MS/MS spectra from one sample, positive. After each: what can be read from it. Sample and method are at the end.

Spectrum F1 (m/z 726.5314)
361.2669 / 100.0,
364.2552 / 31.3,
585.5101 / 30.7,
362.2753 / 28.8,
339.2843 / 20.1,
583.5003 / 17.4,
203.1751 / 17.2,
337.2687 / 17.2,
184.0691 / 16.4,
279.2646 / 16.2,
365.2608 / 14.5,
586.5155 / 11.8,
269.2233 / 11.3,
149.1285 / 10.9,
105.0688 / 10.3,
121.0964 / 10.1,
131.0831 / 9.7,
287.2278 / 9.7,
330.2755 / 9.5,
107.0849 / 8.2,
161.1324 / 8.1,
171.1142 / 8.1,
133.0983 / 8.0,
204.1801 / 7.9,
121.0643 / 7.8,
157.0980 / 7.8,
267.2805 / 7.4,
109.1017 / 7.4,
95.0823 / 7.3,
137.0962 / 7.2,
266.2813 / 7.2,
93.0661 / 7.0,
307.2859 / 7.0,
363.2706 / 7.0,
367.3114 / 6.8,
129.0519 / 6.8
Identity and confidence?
Best ion formula, uncertain: C41H75NO7P+. The selected precursor is its M+2 isotope peak. tR 12.5 min.

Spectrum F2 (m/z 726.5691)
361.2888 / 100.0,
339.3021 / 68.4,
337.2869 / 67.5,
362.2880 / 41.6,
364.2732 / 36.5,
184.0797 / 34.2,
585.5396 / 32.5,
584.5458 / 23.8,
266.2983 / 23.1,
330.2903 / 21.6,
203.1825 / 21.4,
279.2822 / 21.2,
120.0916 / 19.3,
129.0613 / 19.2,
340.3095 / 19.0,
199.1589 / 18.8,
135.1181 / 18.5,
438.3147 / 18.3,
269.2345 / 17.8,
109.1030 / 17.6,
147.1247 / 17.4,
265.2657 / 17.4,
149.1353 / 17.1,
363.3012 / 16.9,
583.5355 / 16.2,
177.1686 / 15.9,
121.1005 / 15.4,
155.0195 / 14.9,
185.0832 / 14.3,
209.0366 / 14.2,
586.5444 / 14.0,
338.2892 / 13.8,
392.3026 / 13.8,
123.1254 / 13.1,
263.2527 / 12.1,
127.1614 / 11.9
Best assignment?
Fragments with one fitting formula: 121.1005 C9H13+. tR 12.5 min.

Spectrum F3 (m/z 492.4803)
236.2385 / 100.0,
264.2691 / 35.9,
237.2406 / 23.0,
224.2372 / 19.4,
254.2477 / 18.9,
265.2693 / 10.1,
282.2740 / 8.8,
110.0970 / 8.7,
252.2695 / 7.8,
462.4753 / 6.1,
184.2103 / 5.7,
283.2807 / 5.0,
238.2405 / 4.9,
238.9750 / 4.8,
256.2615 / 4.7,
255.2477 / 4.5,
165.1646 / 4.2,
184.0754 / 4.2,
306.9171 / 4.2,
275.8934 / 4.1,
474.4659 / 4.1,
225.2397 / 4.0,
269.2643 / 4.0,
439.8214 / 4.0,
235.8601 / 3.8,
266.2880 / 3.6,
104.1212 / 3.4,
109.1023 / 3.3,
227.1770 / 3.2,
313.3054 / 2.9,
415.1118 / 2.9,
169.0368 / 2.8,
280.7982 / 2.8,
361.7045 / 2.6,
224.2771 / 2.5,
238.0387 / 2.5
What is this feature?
Best ion formula, uncertain: C32H62NO2+. A better scan would help confirm this. tR 12.3 min.

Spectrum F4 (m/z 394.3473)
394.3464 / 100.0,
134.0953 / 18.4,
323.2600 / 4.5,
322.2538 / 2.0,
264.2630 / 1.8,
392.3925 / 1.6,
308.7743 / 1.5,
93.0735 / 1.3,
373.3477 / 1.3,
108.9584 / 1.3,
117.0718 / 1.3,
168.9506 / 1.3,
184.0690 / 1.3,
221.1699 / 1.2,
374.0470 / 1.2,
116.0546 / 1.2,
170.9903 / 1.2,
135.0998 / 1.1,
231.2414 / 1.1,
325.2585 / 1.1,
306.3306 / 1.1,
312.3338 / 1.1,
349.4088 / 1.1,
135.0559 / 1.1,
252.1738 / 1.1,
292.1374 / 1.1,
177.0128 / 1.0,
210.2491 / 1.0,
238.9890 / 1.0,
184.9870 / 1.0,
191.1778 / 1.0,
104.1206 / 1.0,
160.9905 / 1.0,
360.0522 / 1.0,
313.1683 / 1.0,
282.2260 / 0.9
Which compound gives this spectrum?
[M+H]+ of C28H43N; best candidate, uncertain: DODPA, CC(C)(C)CC(C)(C)c1ccc(Nc2ccc(C(C)(C)CC(C)(C)C)cc2)cc1. Likely class: Benzene and substituted derivatives. Confidence 0.53. tR 12.3 min.
Peak formulas, by exact mass: 134.0953 = C9H12N+; 191.1778 = C14H23+; 252.1738 = C18H22N+; 322.2538 = C23H32N+ (C5H12 lost); 394.3464 = precursor
Possible structures for C28H43N [M+H]+ (probability): DODPA, CC(C)(C)CC(C)(C)c1ccc(Nc2ccc(C(C)(C)CC(C)(C)C)cc2)cc1 (0.53); CCC(C)CC(C)(C)c1ccc(Nc2ccc(C(C)(C)CC(C)(C)C)cc2)cc1 (0.04); none of these (0.43)

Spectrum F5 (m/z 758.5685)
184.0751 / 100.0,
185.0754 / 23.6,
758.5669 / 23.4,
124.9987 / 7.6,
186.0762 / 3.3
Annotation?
Tentatively the lipid PC 34:2 (C42H80NO8P, [M+H]+). Confidence 0.54. tR 12.2 min.
Peak formulas, by exact mass: 124.9987 = C2H6O4P+; 184.0751 = C12H10NO+; 758.5669 = precursor

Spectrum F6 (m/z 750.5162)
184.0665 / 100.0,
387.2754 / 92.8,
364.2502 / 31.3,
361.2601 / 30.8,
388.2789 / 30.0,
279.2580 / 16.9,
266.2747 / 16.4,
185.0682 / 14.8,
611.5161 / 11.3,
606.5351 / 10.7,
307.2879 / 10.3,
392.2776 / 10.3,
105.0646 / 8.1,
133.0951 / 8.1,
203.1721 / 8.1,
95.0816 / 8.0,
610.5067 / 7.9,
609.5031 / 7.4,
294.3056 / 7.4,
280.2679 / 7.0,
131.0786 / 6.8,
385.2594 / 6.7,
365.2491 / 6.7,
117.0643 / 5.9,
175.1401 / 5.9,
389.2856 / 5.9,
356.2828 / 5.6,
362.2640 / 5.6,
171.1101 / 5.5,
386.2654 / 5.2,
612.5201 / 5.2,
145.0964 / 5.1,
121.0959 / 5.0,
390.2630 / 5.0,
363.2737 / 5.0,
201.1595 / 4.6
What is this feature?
Fragments with one fitting formula: 133.0951 C5H13N2O2+, 121.0959 C4H13N2O2+, 117.0643 C4H9N2O2+, 105.0646 C3H9N2O2+. tR 12.4 min.

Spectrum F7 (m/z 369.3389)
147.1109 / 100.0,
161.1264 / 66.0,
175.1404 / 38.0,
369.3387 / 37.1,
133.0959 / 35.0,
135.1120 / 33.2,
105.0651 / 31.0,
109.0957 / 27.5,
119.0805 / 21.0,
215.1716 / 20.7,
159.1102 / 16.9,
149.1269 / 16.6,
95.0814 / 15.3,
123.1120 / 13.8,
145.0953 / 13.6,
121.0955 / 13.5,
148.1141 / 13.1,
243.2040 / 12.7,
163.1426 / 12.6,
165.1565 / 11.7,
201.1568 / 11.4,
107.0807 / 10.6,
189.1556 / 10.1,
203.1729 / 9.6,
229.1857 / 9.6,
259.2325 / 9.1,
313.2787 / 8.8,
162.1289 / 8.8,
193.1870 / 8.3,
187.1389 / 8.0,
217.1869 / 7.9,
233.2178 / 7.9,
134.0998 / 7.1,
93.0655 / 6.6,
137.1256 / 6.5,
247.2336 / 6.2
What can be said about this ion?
Fragments with one fitting formula: 149.1269 C6H17N2O2+, 147.1109 C6H15N2O2+, 145.0953 C6H13N2O2+, 133.0959 C5H13N2O2+, 121.0955 C4H13N2O2+. tR 12.1 min.

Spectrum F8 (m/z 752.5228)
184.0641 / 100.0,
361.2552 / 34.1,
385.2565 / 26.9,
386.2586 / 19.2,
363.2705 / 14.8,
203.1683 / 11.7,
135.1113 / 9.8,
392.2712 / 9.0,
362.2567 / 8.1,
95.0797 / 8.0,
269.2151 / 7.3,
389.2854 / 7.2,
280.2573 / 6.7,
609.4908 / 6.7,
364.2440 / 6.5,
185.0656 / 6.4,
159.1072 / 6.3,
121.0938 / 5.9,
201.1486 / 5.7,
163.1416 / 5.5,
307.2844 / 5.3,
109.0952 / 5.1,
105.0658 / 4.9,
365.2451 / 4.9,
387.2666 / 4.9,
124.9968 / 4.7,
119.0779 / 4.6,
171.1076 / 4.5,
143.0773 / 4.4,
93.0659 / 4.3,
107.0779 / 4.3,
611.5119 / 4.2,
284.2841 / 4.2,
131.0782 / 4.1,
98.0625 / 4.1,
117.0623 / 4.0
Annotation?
Tentatively the lipid PC 32:2 (C40H76NO8P, [M+Na]+). Another ion of the same compound would help confirm this. Confidence 0.51. tR 12.1 min.
Peak formulas, by exact mass: 201.1486 = C11H21O3+; 280.2573 = C16H35NNaO+

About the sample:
Organism: Homo sapiens
Acquired on: maXis
Study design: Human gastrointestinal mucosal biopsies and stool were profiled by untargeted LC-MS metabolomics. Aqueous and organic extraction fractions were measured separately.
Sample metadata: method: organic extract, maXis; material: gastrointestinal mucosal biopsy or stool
Data set: Human dataset
Tags: Human, Gastrointestinal tract
